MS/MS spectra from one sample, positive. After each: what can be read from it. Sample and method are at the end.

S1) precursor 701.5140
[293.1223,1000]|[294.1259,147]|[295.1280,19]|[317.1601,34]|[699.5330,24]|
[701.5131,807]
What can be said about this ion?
Formula candidates: C38H73N2O7S+ 0.33. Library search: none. tR 12.1 min.

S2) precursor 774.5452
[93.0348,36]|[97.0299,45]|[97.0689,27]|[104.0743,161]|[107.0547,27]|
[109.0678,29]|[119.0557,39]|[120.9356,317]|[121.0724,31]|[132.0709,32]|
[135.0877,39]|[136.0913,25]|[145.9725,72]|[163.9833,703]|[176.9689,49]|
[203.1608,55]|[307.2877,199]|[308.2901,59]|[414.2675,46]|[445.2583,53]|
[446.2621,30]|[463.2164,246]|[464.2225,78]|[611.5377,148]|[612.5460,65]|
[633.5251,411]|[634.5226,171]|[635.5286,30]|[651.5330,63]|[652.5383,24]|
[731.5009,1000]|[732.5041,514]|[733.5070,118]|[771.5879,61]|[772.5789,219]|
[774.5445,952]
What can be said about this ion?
A weak lead: PE O-38:5, C43H78NO7P, [M+Na]+. Another ion of the same compound would help confirm this. Estimated probability 0.52. tR 12.1 min.
Peaks:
633.5251 C39H72NO3P+•
731.5009 C41H73NaO7P+ loss of C2H5N
732.5041 C41H74NaO7P+•
774.5445 precursor

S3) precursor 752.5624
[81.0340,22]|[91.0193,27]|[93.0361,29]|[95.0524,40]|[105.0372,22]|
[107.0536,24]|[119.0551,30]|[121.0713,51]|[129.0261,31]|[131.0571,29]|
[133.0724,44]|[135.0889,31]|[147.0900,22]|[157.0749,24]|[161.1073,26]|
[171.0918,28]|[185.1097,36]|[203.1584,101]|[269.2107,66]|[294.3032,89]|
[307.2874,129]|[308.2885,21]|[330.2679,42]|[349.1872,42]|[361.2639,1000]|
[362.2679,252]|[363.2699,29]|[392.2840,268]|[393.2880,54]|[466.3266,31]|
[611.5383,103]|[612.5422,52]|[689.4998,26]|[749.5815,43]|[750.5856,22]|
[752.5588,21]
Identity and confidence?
Best ion formula, uncertain: C43H79NO7P+. This scan alone may not settle the call. tR 12.1 min.

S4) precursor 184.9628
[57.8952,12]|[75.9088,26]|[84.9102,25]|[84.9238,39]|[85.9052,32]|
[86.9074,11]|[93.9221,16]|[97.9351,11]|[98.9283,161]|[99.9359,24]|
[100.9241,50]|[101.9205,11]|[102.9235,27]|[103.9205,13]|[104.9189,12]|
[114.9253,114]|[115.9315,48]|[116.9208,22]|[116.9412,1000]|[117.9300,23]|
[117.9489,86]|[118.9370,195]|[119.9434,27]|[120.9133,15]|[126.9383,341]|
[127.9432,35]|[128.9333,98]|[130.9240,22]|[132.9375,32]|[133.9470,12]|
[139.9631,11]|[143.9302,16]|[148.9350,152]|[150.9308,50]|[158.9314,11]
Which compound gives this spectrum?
Likely inorganic or metal-containing ion. Estimated probability 0.80. tR 12.3 min.

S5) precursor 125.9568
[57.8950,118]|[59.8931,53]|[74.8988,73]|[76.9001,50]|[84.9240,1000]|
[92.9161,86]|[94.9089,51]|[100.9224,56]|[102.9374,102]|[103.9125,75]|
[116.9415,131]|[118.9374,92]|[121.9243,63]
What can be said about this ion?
Likely inorganic or metal-containing ion. Estimated probability 0.80. tR 12.3 min.

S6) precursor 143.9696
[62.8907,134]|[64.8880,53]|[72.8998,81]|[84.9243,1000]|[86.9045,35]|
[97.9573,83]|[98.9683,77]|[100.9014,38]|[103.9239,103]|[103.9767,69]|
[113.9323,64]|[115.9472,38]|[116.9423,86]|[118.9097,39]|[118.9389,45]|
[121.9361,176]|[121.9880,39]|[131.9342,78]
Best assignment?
Likely inorganic or metal-containing ion. Estimated probability 0.80. tR 12.4 min.

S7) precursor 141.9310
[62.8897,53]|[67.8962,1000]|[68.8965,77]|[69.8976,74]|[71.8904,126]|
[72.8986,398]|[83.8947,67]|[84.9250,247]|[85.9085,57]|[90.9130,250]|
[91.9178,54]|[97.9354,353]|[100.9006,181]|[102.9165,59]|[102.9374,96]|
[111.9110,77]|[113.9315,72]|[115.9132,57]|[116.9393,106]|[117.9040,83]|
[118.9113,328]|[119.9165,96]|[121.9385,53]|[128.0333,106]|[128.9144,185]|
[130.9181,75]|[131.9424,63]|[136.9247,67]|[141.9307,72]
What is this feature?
Likely inorganic or metal-containing ion. Estimated probability 0.80. tR 12.4 min.

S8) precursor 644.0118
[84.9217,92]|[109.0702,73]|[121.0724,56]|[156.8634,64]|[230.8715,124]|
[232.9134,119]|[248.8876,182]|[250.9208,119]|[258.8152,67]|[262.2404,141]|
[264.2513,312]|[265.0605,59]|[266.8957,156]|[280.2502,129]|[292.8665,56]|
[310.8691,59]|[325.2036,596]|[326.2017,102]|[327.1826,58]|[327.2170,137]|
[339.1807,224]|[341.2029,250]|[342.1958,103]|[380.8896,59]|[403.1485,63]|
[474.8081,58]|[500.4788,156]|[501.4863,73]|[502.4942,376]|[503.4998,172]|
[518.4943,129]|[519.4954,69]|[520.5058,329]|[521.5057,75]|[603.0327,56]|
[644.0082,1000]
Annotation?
Likely inorganic or metal-containing ion. This scan alone may not settle the call. Estimated probability 0.77. tR 12.5 min.

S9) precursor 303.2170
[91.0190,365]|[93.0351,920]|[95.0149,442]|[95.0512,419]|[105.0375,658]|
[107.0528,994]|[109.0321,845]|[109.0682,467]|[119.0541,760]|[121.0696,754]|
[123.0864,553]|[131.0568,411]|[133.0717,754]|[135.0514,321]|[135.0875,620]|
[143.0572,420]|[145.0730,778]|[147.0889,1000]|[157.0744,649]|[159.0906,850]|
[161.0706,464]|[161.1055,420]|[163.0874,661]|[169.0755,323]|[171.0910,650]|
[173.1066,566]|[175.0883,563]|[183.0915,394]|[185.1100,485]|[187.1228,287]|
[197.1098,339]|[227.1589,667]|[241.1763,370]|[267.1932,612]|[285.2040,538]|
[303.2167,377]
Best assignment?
Best ion formula, uncertain: C16H31O5+. The call may need more than this one scan. Some main peaks are unassigned, so the spectrum may be mixed. tR 12.5 min.

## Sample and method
Source: Sarcophyton glaucum
Acquired on: maXis
This injection: genotype: clade D; latitude and longitude as deposited: 7.08 N, 134.26 E; extract: dichloromethane-methanol (1:1); method: C18 reverse phase, ESI positive, maXis; material: soft coral tissue, dried
Dataset: Sarcophyton coral samples from Palau
Keywords: coral
Accession: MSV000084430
